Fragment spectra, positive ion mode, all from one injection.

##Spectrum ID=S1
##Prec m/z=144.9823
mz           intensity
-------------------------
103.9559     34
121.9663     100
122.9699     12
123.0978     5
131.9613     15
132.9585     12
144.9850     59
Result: Reads as inorganic or metal-containing ion. Elutes at 8.1 min.

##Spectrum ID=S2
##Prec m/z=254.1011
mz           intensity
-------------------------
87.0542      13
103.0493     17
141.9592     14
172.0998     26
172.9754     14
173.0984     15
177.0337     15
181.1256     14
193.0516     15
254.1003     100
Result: Ion formula C10H17NNaO5+; adduct and structure open. This scan alone may not settle the call. Some main peaks are unassigned, so the spectrum may be mixed. Elutes at 2.6 min.

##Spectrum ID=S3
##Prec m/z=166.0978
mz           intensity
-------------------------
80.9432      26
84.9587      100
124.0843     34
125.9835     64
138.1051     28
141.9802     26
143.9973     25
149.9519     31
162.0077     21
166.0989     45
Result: Best ion formula, uncertain: C8H12N3O+. This scan alone may not settle the call. Some main peaks are unassigned, so the spectrum may be mixed. Elutes at 4.9 min.

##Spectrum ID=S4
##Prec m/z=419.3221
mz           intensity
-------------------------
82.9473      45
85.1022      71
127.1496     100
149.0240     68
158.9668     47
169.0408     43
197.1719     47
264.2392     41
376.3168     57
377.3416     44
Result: Precursor loses HNCO to 376.3168. Small ions: 127.1496 C9H19+, 85.1022 C6H13+. Elutes at 9.1 min.

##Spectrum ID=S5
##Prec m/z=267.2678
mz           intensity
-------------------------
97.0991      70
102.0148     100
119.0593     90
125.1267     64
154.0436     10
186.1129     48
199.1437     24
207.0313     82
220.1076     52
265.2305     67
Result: Ion formula C18H35O+; adduct and structure open. This scan alone may not settle the call. Some main peaks are unassigned, so the spectrum may be mixed. Elutes at 7.7 min.

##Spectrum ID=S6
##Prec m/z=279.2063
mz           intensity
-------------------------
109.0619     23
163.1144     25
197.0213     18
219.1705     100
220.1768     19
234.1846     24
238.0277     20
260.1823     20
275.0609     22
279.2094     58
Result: Best ion formula, uncertain: C16H27N2O2+. This scan alone may not settle the call. Some main peaks are unassigned, so the spectrum may be mixed. Elutes at 5.8 min.

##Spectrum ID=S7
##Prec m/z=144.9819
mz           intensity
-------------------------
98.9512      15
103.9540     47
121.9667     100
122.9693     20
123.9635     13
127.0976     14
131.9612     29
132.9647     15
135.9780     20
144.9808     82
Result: Reads as inorganic or metal-containing ion. Elutes at 8.1 min.

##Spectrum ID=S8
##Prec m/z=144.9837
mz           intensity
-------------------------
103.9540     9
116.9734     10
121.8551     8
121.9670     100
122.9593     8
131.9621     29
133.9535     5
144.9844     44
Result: Reads as iron adduct ion (FeC3H7NO2+). This scan alone may not settle the call. Elutes at 8.5 min.

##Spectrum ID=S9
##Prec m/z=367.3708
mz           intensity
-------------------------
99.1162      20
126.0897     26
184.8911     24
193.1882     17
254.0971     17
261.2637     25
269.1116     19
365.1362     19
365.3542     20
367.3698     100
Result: Small ions: 99.1162 C7H15+. Elutes at 8.5 min.

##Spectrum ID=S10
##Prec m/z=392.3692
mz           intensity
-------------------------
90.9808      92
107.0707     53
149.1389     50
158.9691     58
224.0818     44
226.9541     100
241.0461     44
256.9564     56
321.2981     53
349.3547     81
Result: Small ions: 149.1389 C5H17N4O+, 107.0707 C4H11O3+. Elutes at 9.4 min.

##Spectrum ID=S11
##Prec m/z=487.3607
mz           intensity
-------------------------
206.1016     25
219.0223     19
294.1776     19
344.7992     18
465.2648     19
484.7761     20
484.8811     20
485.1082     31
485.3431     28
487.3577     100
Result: Best ion formula, uncertain: C25H52NaO7+. Another ion of the same compound would help confirm this. Elutes at 7.2 min.

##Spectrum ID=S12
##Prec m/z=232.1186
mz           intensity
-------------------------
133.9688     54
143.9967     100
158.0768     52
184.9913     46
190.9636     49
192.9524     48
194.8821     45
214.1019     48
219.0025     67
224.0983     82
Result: Best ion formula, uncertain: C10H18NO5+. This scan alone may not settle the call. Some main peaks are unassigned, so the spectrum may be mixed. Elutes at 3.8 min.

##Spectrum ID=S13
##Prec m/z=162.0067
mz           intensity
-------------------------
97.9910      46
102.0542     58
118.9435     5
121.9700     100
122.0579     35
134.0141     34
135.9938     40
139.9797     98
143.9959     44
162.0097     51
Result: Precursor loses H2O to 143.9959, CH2O2 + H2O to 97.9910. Elutes at 5.0 min.

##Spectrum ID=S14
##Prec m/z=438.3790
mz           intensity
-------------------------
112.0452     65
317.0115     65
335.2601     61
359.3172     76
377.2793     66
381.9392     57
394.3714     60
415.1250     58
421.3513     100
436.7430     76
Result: Ion formula C23H52NO6+; adduct and structure open. This scan alone may not settle the call. Some main peaks are unassigned, so the spectrum may be mixed. Elutes at 7.2 min.

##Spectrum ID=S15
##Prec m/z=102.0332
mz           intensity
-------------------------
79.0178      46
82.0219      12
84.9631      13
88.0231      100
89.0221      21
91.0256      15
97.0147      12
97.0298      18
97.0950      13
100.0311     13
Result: Not annotated. Elutes at 2.4 min.

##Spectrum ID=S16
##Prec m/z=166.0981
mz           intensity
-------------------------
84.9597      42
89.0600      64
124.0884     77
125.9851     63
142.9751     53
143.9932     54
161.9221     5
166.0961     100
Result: Precursor loses C2H2O to 124.0884. Small ions: 89.0600 C4H9O2+. Commonly read as 89.0600 (polyethylene glycol unit), though other structures fit. Elutes at 4.7 min.

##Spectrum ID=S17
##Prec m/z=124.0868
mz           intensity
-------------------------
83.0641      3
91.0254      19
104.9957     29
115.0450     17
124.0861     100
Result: Best ion formula, uncertain: C6H10N3+. Elutes at 4.6 min.

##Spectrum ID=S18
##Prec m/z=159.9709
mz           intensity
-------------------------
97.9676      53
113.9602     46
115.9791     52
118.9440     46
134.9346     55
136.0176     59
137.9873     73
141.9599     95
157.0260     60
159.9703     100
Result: Reads as inorganic or metal-containing ion. This scan alone may not settle the call. Elutes at 2.2 min.

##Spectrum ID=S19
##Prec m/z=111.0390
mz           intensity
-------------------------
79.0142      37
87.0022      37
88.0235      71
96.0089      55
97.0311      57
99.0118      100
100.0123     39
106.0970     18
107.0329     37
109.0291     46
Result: Not annotated. Elutes at 2.2 min.

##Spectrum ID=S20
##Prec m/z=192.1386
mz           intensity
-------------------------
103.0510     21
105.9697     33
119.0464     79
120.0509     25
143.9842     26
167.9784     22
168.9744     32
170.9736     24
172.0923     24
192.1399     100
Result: Best ion formula, uncertain: C12H18NO+. Some main peaks are unassigned, so the spectrum may be mixed. Elutes at 5.5 min.

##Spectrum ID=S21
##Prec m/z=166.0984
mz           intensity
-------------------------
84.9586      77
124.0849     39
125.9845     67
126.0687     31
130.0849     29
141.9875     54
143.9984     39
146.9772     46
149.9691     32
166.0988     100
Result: Best ion formula, uncertain: C8H12N3O+. This scan alone may not settle the call. Some main peaks are unassigned, so the spectrum may be mixed. Elutes at 4.6 min.

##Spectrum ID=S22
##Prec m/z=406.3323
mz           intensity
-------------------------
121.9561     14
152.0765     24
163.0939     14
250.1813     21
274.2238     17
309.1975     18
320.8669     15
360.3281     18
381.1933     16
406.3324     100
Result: Best ion formula, uncertain: C25H44NO3+. This scan alone may not settle the call. Some main peaks are unassigned, so the spectrum may be mixed. Elutes at 8.5 min.

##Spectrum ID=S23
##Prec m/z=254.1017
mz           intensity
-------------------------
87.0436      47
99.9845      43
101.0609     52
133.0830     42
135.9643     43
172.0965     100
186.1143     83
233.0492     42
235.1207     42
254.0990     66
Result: Small ions: 101.0609 C5H9O2+, 87.0436 C4H7O2+. Elutes at 4.5 min.

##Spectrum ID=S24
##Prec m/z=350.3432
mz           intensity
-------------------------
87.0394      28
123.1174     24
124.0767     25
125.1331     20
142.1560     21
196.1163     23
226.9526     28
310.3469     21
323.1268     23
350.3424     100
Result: Small ions: 125.1331 C9H17+, 123.1174 C9H15+. Elutes at 7.6 min.

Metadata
Source: Pan troglodytes
MS platform: maXis
Preparation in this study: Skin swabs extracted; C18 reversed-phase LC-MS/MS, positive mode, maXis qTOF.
Study design: Skin swabs from Hadza people and from chimpanzees, plus environmental items such as repellents, were profiled by untargeted LC-MS/MS. The design compares skin of different body sites and species against control blanks.
Material: skin swab
Method: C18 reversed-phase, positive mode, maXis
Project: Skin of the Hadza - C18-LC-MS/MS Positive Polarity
